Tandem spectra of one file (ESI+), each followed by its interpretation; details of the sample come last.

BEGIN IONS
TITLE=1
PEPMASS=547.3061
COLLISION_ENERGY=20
104.107 222 C5H14NO+
184.074 164
197.081 74 C10H13O4+
414.300 999
415.304 283
432.311 393 C23H46NO4S+
433.315 103
449.339 91 C26H45N2O4+
544.337 132
545.345 195
547.301 92 precursor
END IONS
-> Likely formula C26H43NO8S ([M+NH4]+, ion C26H47N2O8S+). Class: Steroids and steroid derivatives. RT 286 s.
Possible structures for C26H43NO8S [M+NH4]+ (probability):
  CC(CCC(=O)NCC(=O)O)C1CCC2C3C(O)CC4CC(OS(=O)(=O)O)CCC4(C)C3CCC12C 0.06
  glycochenodeoxycholic acid 7-sulfate, CC(CCC(=O)NCC(=O)O)C1CCC2C3C(OS(=O)(=O)O)CC4CC(O)CCC4(C)C3CCC12C 0.05
  glycodeoxycholic acid 3-sulfate, CC(CCC(=O)NCC(=O)O)C1CCC2C3CCC4CC(OS(=O)(=O)O)CCC4(C)C3CC(O)C12C 0.04
  none of these 0.85

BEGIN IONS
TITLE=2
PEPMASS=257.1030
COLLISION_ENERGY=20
83.085 46
84.045 72 C4H6NO+
129.044 44 C8H5N2+
129.067 36
130.050 194
144.056 35
147.077 70
183.067 73 C10H7N4+
184.073 35
211.098 999 C12H11N4+
212.100 133
239.093 906 C13H11N4O+
240.095 91
257.103 727 precursor
END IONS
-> Likely formula C13H12N4O2 ([M+H]+, ion C13H13N4O2+). A better scan would help confirm this. RT 292 s.

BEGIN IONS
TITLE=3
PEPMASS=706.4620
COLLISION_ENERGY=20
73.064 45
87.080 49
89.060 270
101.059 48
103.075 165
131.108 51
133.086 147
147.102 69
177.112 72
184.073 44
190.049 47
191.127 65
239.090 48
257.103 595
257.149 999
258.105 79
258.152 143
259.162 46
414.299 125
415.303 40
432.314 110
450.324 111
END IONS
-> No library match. Tentative formulas, best first: C36H69NO10P+, score 0.22. By mass alone: 89.060 C4H9O2+. Often a marker: 89.060 (polyethylene glycol unit); isomers are possible. The spectrum may be mixed. RT 311 s.

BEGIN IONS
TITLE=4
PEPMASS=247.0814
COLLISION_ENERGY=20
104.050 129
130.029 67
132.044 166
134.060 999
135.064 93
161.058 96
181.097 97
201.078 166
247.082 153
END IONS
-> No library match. Tentative formulas, best first: C11H11N4O3+, score 0.23. Precursor loses CH2O2 to 201.078. RT 284 s.

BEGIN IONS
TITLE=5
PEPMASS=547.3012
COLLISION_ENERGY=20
104.107 40
184.075 39
197.081 58 C10H13O4+
339.265 35
414.300 999
415.303 269
416.304 48
432.311 317
433.316 81
449.335 83 C26H45N2O4+
450.325 34
512.269 36
544.340 36
545.342 52
547.304 93 precursor
END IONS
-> Likely formula C26H43NO8S ([M+NH4]+, ion C26H47N2O8S+). Class: Steroids and steroid derivatives. RT 292 s.
Possible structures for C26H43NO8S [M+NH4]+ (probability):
  CC(CCC(=O)NCC(=O)O)C1CCC2C3C(O)CC4CC(OS(=O)(=O)O)CCC4(C)C3CCC12C 0.06
  glycochenodeoxycholic acid 7-sulfate, CC(CCC(=O)NCC(=O)O)C1CCC2C3C(OS(=O)(=O)O)CC4CC(O)CCC4(C)C3CCC12C 0.05
  glycodeoxycholic acid 3-sulfate, CC(CCC(=O)NCC(=O)O)C1CCC2C3CCC4CC(OS(=O)(=O)O)CCC4(C)C3CC(O)C12C 0.04
  none of these 0.85

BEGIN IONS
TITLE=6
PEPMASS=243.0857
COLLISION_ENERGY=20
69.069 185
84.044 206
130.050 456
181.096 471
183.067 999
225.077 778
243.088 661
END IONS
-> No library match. Tentative formulas, best first: C7H16KN4O3+, score 0.10. Precursor loses H2O to 225.077, C2H4O2 to 183.067. By mass alone: 69.069 C5H9+. RT 288 s.

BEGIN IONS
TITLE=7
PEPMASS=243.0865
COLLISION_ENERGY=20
69.070 129
71.049 48 C4H7O+
84.044 153 C4H6NO+
99.044 120 C5H7O2+
114.091 40
121.065 174 C8H9O+
127.039 165
129.066 64
130.050 296
145.050 278 C7H5N4+
147.079 42
167.071 432
168.074 66
181.097 88
183.067 999 C10H7N4+
184.069 125
197.082 190 C11H9N4+
225.006 117
225.077 638 C12H9N4O+
226.078 93
243.088 799 precursor
END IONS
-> [M+H]+ of C12H10N4O2; best candidate, uncertain: 3-([1,2,4]triazolo[3,4-a]phthalazin-3-yl)propanoic acid, O=C(O)CCc1nnc2c3ccccc3cnn12. Class: Diazanaphthalenes. A better scan would help confirm this. RT 310 s.
Possible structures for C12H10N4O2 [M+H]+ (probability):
  3-([1,2,4]triazolo[3,4-a]phthalazin-3-yl)propanoic acid, O=C(O)CCc1nnc2c3ccccc3cnn12 0.51
  O=C(O)CCN1N=Cc2cccc3cnnc1c23 0.10
  3-([1,2,4]triazolo[1,5-c]quinazolin-2-yl)propanoic acid, O=C(O)CCc1nc2c3ccccc3ncn2n1 0.05
  none of these 0.34

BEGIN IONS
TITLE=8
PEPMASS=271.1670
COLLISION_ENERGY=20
84.044 165 C4H6NO+
101.071 92 C4H9N2O+
125.097 105 C8H13O+
129.067 107 C5H9N2O2+
130.051 383 C5H8NO3+
147.077 116 C5H11N2O3+
184.074 85
225.113 999 C12H17O4+
226.117 113
253.107 882
254.109 116
END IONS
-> Likely formula C13H22N2O4 ([M+H]+, ion C13H23N2O4+). Class: Carboxylic acids and derivatives. A better scan would help confirm this. The spectrum may be mixed. RT 279 s.

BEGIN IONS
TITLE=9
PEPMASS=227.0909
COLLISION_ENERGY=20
95.085 471 C7H11+
99.044 546 C5H7O2+
121.066 910 C8H9O+
127.040 408 C6H7O3+
167.071 999 C9H11O3+
END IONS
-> Tentative composition C11H15O5+. The call may need more than this one scan. RT 308 s.

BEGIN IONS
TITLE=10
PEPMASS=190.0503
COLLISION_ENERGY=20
67.054 138
71.050 80
89.039 103 C7H5+
91.054 70 C7H7+
93.070 80
95.086 381
98.060 99
104.053 97
109.102 64
116.051 144 C8H6N+
119.085 105
137.097 203
144.045 622 C9H6NO+
144.067 76
145.048 83
155.107 85
162.056 999 C9H8NO2+
163.059 97
190.051 309 precursor
END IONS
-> Likely Kynurenic acid, O=C(O)c1cc(=O)c2ccccc2[nH]1 (C10H7NO3, [M+H]+). RT 304 s.
Possible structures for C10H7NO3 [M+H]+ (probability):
  Kynurenic acid, O=C(O)c1cc(=O)c2ccccc2[nH]1 0.72
  8-hydroxy-2-quinolinecarboxylic acid, O=C(O)c1ccc2cccc(O)c2n1 0.05
  none of these 0.23

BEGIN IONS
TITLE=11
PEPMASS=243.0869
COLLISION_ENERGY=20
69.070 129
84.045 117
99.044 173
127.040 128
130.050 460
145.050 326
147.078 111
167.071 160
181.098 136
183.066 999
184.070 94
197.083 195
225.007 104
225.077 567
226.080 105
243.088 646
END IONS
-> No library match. Tentative formulas, best first: C12H11N4O2+, score 0.70. The first would be C12H10N4O2 as [M+H]+. Assuming C12H11N4O2+: fragment formulas: 225.077 C12H9N4O+, 197.083 C11H9N4+, 183.066 C10H7N4+, 145.050 C7H5N4+, 99.044 C5H7O2+, 84.045 C4H6NO+. Precursor loses H2O to 225.077, CH2O2 to 197.083, C2H4O2 to 183.066. RT 301 s.

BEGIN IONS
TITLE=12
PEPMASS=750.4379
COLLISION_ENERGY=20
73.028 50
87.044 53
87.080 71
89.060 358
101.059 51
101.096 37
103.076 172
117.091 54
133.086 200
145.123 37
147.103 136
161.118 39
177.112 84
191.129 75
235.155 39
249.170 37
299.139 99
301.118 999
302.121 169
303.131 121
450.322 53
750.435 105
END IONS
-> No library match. No formula scored well. By mass alone: 89.060 C4H9O2+, 87.044 C4H7O2+. Often a marker: 89.060 (polyethylene glycol unit); isomers are possible. The spectrum may be mixed. RT 315 s.

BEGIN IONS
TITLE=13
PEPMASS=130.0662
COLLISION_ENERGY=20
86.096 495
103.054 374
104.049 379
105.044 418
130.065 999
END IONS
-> Tentative composition C9H8N+. RT 275 s.

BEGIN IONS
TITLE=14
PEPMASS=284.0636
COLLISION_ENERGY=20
74.006 535 C2H4NS+
89.060 369 C4H9O2+
103.039 629 C4H7O3+
121.033 355 C4H9O2S+
130.050 486 C5H8NO3+
153.004 765 C4H9O2S2+
162.023 387 C5H8NO3S+
196.045 999
225.023 375 C7H13O4S2+
238.056 544 C8H16NO3S2+
242.051 972 C7H16NO4S2+
251.126 313
END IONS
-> Tentative composition C9H18NO5S2+. RT 279 s.

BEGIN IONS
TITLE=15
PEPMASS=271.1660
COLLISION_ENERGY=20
83.061 113 C4H7N2+
84.044 516 C4H6NO+
97.101 199 C7H13+
101.072 209 C4H9N2O+
125.097 186 C8H13O+
129.066 262 C5H9N2O2+
130.050 999 C5H8NO3+
131.053 108
147.077 334 C5H11N2O3+
225.114 846 C12H17O4+
253.108 595
254.109 119
END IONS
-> Likely formula C13H22N2O4 ([M+H]+, ion C13H23N2O4+). Class: Carboxylic acids and derivatives. RT 289 s.

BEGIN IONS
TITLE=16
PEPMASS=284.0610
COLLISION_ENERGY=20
74.006 823 C2H4NS+
84.045 210 C4H6NO+
103.039 425 C4H7O3+
121.032 282 C4H9O2S+
130.050 552 C5H8NO3+
153.005 646 C4H9O2S2+
162.022 327 C5H8NO3S+
196.046 999 C6H14NO2S2+
225.026 367 C7H13O4S2+
233.116 341
238.057 278 C8H16NO3S2+
242.052 791 C7H16NO4S2+
END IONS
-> Tentative composition C9H18NO5S2+. RT 281 s.

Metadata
Organism or sample type: Homo sapiens
Acquired on: Bruker Impact II QqTOF
Clinical group: decompensated NAFLD-related cirrhosis
Material: serum
Method: HILIC; SeQuant ZIC-pHILIC Column; Bruker Impact II QqTOF
Run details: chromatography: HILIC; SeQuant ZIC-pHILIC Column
Project: Cirrhosis-related metabolomics study
